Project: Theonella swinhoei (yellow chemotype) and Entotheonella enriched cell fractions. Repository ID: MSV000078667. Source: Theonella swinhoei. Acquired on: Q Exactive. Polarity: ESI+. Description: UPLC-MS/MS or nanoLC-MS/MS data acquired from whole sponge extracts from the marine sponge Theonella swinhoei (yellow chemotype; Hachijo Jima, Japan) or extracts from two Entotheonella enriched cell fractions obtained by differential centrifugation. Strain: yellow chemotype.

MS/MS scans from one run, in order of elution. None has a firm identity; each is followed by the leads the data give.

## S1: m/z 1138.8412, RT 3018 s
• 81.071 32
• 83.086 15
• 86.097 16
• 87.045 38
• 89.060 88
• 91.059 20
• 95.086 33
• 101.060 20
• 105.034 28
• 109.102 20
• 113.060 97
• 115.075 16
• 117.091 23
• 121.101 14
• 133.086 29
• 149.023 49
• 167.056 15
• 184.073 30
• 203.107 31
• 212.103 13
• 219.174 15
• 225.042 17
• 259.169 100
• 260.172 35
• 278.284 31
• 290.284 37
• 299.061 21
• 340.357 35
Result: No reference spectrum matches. Formula: undetermined. Low-mass fragments fit 89.060 C4H9O2+, 87.045 C4H7O2+, 86.097 C5H12N+, 83.086 C6H11+, 81.071 C6H9+. Possible markers: 89.060 (polyethylene glycol unit).

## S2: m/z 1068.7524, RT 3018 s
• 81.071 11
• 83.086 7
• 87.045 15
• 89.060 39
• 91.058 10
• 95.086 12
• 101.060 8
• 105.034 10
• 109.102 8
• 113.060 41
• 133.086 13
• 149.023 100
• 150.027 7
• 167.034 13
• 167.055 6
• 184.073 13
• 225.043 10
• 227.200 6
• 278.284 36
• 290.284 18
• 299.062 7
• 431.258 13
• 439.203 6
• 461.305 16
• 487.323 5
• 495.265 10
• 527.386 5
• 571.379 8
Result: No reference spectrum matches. Formula: undetermined. Low-mass fragments fit 89.060 C4H9O2+, 87.045 C4H7O2+, 83.086 C6H11+, 81.071 C6H9+. Possible markers: 89.060 (polyethylene glycol unit).

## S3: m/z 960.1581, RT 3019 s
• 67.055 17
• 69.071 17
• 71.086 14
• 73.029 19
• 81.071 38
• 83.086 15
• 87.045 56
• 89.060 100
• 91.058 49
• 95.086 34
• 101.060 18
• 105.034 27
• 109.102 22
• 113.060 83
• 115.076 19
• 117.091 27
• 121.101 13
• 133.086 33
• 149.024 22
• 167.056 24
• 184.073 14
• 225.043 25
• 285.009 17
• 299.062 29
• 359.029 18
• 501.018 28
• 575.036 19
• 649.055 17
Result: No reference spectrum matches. Formula: undetermined. Low-mass fragments fit 89.060 C4H9O2+, 87.045 C4H7O2+, 83.086 C6H11+, 81.071 C6H9+, 73.029 C3H5O2+, 71.086 C5H11+, 69.071 C5H9+, 67.055 C5H7+. Possible markers: 89.060 (polyethylene glycol unit).

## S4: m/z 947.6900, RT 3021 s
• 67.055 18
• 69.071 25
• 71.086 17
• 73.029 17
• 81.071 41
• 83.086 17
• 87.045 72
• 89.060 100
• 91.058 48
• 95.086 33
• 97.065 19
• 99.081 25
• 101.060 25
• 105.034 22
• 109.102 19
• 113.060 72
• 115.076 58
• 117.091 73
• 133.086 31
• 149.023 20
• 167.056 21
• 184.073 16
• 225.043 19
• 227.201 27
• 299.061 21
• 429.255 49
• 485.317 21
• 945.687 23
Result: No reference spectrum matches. Formula: undetermined. Low-mass fragments fit 89.060 C4H9O2+, 87.045 C4H7O2+, 83.086 C6H11+, 81.071 C6H9+, 73.029 C3H5O2+, 71.086 C5H11+, 69.071 C5H9+, 67.055 C5H7+. Possible markers: 89.060 (polyethylene glycol unit).

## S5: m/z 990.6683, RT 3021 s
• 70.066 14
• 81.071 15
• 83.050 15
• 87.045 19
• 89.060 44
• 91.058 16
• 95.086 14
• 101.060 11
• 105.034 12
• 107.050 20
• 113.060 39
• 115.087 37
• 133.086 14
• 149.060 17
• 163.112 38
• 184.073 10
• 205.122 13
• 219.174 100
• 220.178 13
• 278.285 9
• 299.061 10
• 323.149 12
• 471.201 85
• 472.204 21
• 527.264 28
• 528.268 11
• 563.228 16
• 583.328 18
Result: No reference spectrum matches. Formula: undetermined. Low-mass fragments fit 115.087 C5H11N2O+, 89.060 C4H9O2+, 87.045 C4H7O2+, 81.071 C6H9+, 70.066 C4H8N+. Possible markers: 89.060 (polyethylene glycol unit).

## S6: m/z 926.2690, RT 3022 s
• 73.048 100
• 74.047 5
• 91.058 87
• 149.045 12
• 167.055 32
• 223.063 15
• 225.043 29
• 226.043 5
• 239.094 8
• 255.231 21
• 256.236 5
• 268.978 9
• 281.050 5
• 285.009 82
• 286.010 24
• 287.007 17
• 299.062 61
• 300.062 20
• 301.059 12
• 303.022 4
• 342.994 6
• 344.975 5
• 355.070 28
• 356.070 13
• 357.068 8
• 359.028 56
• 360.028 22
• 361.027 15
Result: Likely siloxane background ion. (p = 0.95)

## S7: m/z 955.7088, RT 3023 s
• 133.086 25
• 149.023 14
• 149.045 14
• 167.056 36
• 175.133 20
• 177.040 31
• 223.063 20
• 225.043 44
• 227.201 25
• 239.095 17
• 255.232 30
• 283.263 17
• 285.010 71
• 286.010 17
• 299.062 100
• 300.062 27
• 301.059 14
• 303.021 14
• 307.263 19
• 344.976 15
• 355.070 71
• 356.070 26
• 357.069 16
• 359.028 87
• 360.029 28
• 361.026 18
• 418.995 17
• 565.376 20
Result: Likely siloxane background ion. (p = 0.95)

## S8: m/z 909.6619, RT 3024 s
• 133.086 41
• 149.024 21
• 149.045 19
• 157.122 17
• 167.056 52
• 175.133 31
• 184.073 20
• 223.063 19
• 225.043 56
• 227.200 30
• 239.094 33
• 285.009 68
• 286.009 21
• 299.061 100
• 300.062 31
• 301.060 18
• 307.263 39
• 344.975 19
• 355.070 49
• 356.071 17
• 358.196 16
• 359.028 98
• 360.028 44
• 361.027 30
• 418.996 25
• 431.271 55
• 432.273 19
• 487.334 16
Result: Likely siloxane background ion. (p = 0.95)
